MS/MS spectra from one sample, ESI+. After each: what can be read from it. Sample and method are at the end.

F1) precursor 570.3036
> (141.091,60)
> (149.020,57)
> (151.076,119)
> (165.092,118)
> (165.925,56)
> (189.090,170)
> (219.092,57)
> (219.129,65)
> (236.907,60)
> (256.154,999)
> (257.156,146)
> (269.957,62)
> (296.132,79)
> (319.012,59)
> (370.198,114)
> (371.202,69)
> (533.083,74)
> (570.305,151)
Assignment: Fragments with one fitting formula: 165.092 C10H13O2+, 151.076 C9H11O2+, 141.091 C8H13O2+. No formula scored well. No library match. Retention 288 s.

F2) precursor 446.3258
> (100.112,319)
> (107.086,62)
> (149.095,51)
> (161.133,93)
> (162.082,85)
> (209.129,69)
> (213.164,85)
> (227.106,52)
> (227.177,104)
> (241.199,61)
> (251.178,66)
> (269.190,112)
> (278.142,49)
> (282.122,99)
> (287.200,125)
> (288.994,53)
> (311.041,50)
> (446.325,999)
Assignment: Best ion formula, uncertain: C27H44NO4+. Retention 240 s.

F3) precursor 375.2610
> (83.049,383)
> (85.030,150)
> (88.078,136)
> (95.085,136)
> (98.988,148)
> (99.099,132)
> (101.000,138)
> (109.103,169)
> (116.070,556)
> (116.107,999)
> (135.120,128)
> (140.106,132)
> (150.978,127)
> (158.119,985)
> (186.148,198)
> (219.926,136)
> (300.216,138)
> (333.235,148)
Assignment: Fragments with one fitting formula: 116.070 C5H10NO2+, 95.085 C7H11+. No formula scored well. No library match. Retention 220 s.

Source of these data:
Acquired on: maXis
Study design: A mixture of 137 standards at equimolar concentration was serially diluted 1:10 from 10 uM to 100 pM to build a calibration curve. Each sample was injected three times in positive mode, with blanks and solvent washes between runs.
Run type: standard
Dose: 100nM
Method: maXis, positive mode
Material: 137 standards mixture
Study: 137 Standards maXis No Background Positive
